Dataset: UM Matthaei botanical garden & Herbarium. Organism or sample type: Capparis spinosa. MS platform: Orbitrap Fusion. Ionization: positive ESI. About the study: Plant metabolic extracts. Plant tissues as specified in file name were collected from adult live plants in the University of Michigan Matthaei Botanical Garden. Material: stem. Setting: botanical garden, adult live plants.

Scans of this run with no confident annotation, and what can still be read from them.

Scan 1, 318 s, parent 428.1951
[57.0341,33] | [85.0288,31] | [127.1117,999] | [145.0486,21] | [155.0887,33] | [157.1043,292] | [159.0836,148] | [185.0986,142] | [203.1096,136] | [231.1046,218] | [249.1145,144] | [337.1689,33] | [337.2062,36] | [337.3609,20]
Fragments with one fitting formula: 127.1117 C8H15O+. Candidate ion formulas, none certain: C17H34NO9S+ (90% of fragment height).

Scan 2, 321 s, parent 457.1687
[82.8660,38] | [122.1023,41] | [209.1154,83] <C10H18NaO3+> | [277.0882,41] <C9H18NaO8+> | [337.1809,93] | [337.2171,95] | [337.2999,71] | [371.1669,173] <C16H28NaO8+ (loss of C3H2O3)> | [374.3930,41] | [413.1772,523] <C18H30NaO9+ (loss of CO2)> | [457.1666,999] <C19H30NaO11+ (precursor)>
Ion C19H30NaO11+, likely [M+Na]+ of C19H30O11; structure open. (p = 0.88)

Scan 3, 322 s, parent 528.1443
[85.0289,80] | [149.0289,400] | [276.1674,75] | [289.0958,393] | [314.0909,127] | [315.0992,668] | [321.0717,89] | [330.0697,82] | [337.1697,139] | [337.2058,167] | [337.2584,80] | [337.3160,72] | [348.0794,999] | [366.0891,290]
Losses from the precursor: C6H10O5 to 366.0891, C6H12O6 to 348.0794. Fragments with one fitting formula: 85.0289 C4H5O2+.

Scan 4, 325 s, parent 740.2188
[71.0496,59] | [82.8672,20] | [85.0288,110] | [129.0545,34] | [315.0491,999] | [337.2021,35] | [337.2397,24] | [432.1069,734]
Candidate ion formulas, none certain: C36H38NO16+ (75% of fragment height). The first would be C36H34O16 as [M+NH4]+. Assuming C36H38NO16+: peaks explained: 432.1069 C24H18NO7+, 315.0491 C16H11O7+, 85.0288 C4H5O2+, 71.0496 C4H7O+.

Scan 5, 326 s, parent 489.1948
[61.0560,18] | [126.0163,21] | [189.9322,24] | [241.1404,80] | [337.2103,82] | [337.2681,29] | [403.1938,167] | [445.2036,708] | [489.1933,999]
Losses from the precursor: CO2 to 445.2036, C3H2O3 to 403.1938.

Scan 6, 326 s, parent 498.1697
[85.0289,47] <C4H5O2+> | [130.0650,999] <C9H8N+> | [142.0653,171] <C10H8N+> | [143.0727,132] <C10H9N+•> | [201.0476,149] <C11H9N2S+> | [207.0581,53] <C10H11N2OS+> | [208.9978,39] | [219.0582,523] <C11H11N2OS+> | [335.2535,39] | [337.1929,84] | [337.2309,75] | [337.2939,33] | [408.8161,39]
Ion C25H28N3O6S+, likely [M+H]+ of C25H27N3O6S; structure open. (p = 0.77)

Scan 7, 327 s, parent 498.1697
[85.0287,30] | [130.0650,999] <C9H8N+> | [134.0209,23] | [142.0650,184] <C10H8N+> | [143.0728,170] <C10H9N+•> | [201.0474,171] <C11H9N2S+> | [207.0580,62] <C10H11N2OS+> | [219.0581,617] <C11H11N2OS+> | [337.2167,88] | [337.2993,25] | [391.0569,24]
Ion C25H28N3O6S+, likely [M+H]+ of C25H27N3O6S; structure open. (p = 0.77)

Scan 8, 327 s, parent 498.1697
[85.0287,42] <C4H5O2+> | [130.0651,999] <C9H8N+> | [142.0652,181] <C10H8N+> | [143.0727,119] <C10H9N+•> | [201.0476,130] <C11H9N2S+> | [207.0587,46] <C10H11N2OS+> | [219.0380,40] | [219.0582,522] <C11H11N2OS+> | [259.1229,50] <C18H15N2+>
Ion formula probably C25H28N3O6S+. (p = 0.77)

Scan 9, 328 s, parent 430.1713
[69.0340,122] <C4H5O+> | [81.0339,88] <C5H5O+> | [85.0288,711] <C4H5O2+> | [87.0083,105] <C3H3O3+> | [97.0287,233] <C5H5O2+> | [99.0441,125] <C5H7O2+> | [105.0184,422] <C3H5O4+> | [108.0445,84] | [109.0285,290] <C6H5O2+> | [127.0389,999] <C6H7O3+> | [145.0493,552] <C6H9O4+> | [159.0285,365] <C6H7O5+> | [231.0496,216] <C9H11O7+> | [337.2264,83]
[M+NH4]+ of C19H24O10; a weak lead is C=CCc1ccc(OC2OC(COC(=O)CC(=O)O)C(O)C(O)C2O)c(OC)c1 or something close to it. (p = 0.50).
Ranked candidates for C19H24O10 [M+NH4]+: C=CCc1ccc(OC2OC(COC(=O)CC(=O)O)C(O)C(O)C2O)c(OC)c1 (0.26); none of these (0.74)

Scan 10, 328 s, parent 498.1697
[85.0289,33] | [130.0650,999] <C9H8N+> | [142.0648,169] <C10H8N+> | [143.0727,147] <C10H9N+•> | [201.0474,150] <C11H9N2S+> | [207.0583,45] <C10H11N2OS+> | [219.0582,583] <C11H11N2OS+> | [219.0796,28] | [259.1234,37]
Ion formula probably C25H28N3O6S+. (p = 0.77)

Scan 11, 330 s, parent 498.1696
[66.0709,38] | [81.0704,51] <C6H9+> | [82.9263,41] | [85.0292,40] <C4H5O2+> | [130.0650,999] <C9H8N+> | [142.0649,137] <C10H8N+> | [143.0733,108] <C10H9N+•> | [201.0474,122] <C11H9N2S+> | [201.8794,47] | [207.0593,55] <C10H11N2OS+> | [219.0584,544] <C11H11N2OS+> | [407.1227,53] <C22H19N2O6+ (loss of C3H9NS)>
Ion C25H28N3O6S+, likely [M+H]+ of C25H27N3O6S; structure open. (p = 0.77)

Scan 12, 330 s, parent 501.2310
[199.2031,61] | [363.0886,783] <C12H20NaO11+> | [365.1041,141] <C12H22NaO11+> | [402.4361,60] | [501.2302,999] <C22H38NaO11+ (precursor)>
Ion formula probably C22H38NaO11+. Likely class: Fatty Acyls. (p = 0.89)

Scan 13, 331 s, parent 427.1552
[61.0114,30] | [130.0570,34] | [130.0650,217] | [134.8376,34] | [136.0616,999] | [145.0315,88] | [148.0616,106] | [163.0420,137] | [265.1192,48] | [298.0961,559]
Fragments with one fitting formula: 136.0616 C5H6N5+, 130.0650 C9H8N+. Commonly read as 136.0616 (protonated adenine), 130.0650 (indole methylene), though other structures fit. Candidate ion formulas, none certain: C20H23N6O3S+ (91% of fragment height).

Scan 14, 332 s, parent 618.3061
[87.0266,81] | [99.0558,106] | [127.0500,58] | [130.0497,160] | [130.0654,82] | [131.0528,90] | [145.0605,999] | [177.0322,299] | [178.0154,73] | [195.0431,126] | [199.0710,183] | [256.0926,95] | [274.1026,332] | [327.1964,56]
Fragments with one fitting formula: 145.0605 C5H9N2O3+, 130.0654 C9H8N+, 130.0497 C5H8NO3+, 127.0500 C5H7N2O2+, 99.0558 C4H7N2O+.

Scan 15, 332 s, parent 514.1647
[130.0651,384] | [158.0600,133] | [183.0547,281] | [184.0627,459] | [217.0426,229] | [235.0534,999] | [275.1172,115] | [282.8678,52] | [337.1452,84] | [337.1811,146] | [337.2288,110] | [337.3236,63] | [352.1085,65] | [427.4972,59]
Fragments with one fitting formula: 130.0651 C9H8N+. Commonly read as 130.0651 (indole methylene), though other structures fit. Candidate ion formulas, none certain: C25H28N3O7S+ (75% of fragment height).

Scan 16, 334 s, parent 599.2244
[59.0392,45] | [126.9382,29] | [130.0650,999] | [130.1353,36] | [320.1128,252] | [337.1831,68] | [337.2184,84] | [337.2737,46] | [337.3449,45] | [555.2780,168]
Ion formula probably C28H37O14+. What was isolated is the M+2 isotope of that ion.

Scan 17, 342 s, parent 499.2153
[66.9031,36] | [84.0262,36] | [251.1613,87] <C13H24NaO3+> | [271.0414,53] <C9H12NaO8+> | [337.2345,82] <C18H34NaO4+> | [337.2728,124] | [337.3297,66] | [366.7040,48] | [413.2135,105] <C19H34NaO8+ (loss of C3H2O3)> | [455.2246,521] <C21H36NaO9+ (loss of CO2)> | [499.2140,999] <C22H36NaO11+ (precursor)>
Ion C22H36NaO11+, likely [M+Na]+ of C22H36O11; structure open. (p = 0.88)

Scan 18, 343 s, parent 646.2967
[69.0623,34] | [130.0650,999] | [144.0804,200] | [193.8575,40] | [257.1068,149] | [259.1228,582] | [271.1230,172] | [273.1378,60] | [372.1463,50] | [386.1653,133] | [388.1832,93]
Fragments with one fitting formula: 144.0804 C10H10N+, 130.0650 C9H8N+. Commonly read as 130.0650 (indole methylene), though other structures fit.

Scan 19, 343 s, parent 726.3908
[105.0705,104] <C8H9+> | [117.0705,166] <C9H9+> | [121.1015,131] <C9H13+> | [131.0859,147] <C10H11+> | [157.1010,106] <C12H13+> | [217.1590,190] <C15H21O+> | [219.1744,109] <C15H23O+> | [257.1887,115] <C18H25O+> | [275.1997,321] <C18H27O2+> | [291.1967,113] <C21H25N+•> | [309.2055,999] <C18H29O4+> | [337.2534,165] <C24H33O+> | [349.2366,527] <C21H33O4+> | [367.2470,135] <C21H35O5+>
Ion formula probably C33H60NO16+. A better scan would help confirm this. (p = 0.70)

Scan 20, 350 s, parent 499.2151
[84.0319,59] | [146.0757,64] | [239.9250,53] | [251.1632,80] <C15H23O3+> | [306.1129,70] | [337.2031,130] | [337.2384,105] <C20H33O4+> | [413.2124,85] <C19H34NaO8+ (loss of C3H2O3)> | [455.1172,62] | [455.2250,402] <C21H36NaO9+ (loss of CO2)> | [499.2146,999] <C22H36NaO11+ (precursor)>
Ion C22H36NaO11+, likely [M+Na]+ of C22H36O11; structure open. A better scan would help confirm this. (p = 0.86)

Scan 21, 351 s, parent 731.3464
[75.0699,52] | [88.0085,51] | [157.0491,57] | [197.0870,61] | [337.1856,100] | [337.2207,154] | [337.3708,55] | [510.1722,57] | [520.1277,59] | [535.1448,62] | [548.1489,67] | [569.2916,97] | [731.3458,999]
Ion formula probably C35H55O16+. Another ion of the same compound would help confirm this.

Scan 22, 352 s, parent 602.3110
[87.0267,118] <C4H7S+> | [121.1011,273] <C9H13+> | [135.1167,167] <C10H15+> | [144.0110,132] <C5H6NO2S+> | [145.0603,300] <C5H9N2O3+> | [162.0217,999] <C5H8NO3S+> | [277.2155,282] <C18H29O2+> | [337.2534,118] <C24H33O+> | [353.2137,250] <C20H33O3S+> | [370.2400,174] <C20H36NO3S+> | [456.2422,363] <C23H38NO6S+> | [473.2662,358] <C23H41N2O6S+> | [527.2776,266] <C26H43N2O7S+ (loss of C2H5NO2)> | [602.3087,146] <C28H48N3O9S+ (precursor)>
Ion formula probably C28H48N3O9S+. The call may need more than this one scan. (p = 0.56)

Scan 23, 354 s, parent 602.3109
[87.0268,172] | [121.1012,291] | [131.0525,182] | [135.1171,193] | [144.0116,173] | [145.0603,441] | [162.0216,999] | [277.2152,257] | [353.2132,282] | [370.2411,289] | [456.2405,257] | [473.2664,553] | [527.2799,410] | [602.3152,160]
Losses from the precursor: C2H5NO2 to 527.2799, C5H7NO3 to 473.2664. Fragments with one fitting formula: 145.0603 C5H9N2O3+, 135.1171 C10H15+, 121.1012 C9H13+.

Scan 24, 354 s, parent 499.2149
[130.0654,121] | [160.9579,50] | [247.9160,56] | [337.2166,104] | [337.2528,122] | [346.8913,51] | [386.8001,53] | [395.2052,76] | [413.2123,112] <C19H34NaO8+ (loss of C3H2O3)> | [455.2255,588] <C21H36NaO9+ (loss of CO2)> | [469.4325,57] | [499.2141,999] <C22H36NaO11+ (precursor)>
Ion formula probably C22H36NaO11+. (p = 0.74)

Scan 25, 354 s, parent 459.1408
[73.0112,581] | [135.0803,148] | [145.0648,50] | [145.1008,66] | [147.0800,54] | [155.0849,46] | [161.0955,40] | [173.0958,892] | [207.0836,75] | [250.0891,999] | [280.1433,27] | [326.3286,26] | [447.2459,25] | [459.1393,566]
Fragments with one fitting formula: 145.1008 C11H13+, 135.0803 C9H11O+. Candidate ion formulas, none certain: C23H27N2O4S2+ (86% of fragment height).

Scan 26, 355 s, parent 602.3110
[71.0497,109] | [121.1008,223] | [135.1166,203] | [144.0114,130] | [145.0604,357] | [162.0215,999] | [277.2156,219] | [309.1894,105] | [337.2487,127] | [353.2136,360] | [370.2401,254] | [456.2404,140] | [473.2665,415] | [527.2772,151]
Losses from the precursor: C2H5NO2 to 527.2772, C5H7NO3 to 473.2665. Fragments with one fitting formula: 145.0604 C5H9N2O3+, 135.1166 C10H15+, 121.1008 C9H13+, 71.0497 C4H7O+.

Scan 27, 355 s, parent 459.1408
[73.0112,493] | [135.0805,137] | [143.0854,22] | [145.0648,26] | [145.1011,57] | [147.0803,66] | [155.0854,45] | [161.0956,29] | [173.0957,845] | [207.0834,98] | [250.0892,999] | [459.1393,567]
Fragments with one fitting formula: 145.1011 C11H13+, 135.0805 C9H11O+. Candidate ion formulas, none certain: C23H27N2O4S2+ (97% of fragment height); C19H27N2O9S+ (97% of fragment height).

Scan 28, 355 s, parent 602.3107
[71.0497,110] <C4H7O+> | [113.0420,103] <C6H9S+> | [121.1012,240] <C9H13+> | [135.1169,171] <C10H15+> | [144.0107,144] <C5H6NO2S+> | [145.0607,358] <C5H9N2O3+> | [162.0216,999] <C5H8NO3S+> | [277.2154,245] <C18H29O2+> | [353.2137,272] <C20H33O3S+> | [370.2401,189] <C20H36NO3S+> | [456.2417,235] <C23H38NO6S+> | [473.2664,340] <C23H41N2O6S+> | [527.2775,176] <C26H43N2O7S+ (loss of C2H5NO2)> | [602.3063,93] <C28H48N3O9S+ (precursor)>
Ion formula probably C28H48N3O9S+. The call may need more than this one scan. (p = 0.57)

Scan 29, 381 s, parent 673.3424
[61.0290,40] | [85.0286,107] <C4H5O2+> | [91.0393,96] <C3H7O3+> | [97.0287,43] <C5H5O2+> | [119.0854,74] <C9H11+> | [127.0389,90] <C6H7O3+> | [133.1009,44] <C10H13+> | [201.1634,39] | [219.1739,999] <C15H23O+> | [275.2002,132] <C18H27O2+> | [337.2709,32] | [337.3095,52] <C22H41O2+> | [349.2356,158] <C21H33O4+> | [493.2805,73] <C27H41O8+>
Ion formula probably C33H53O14+. (p = 0.78)
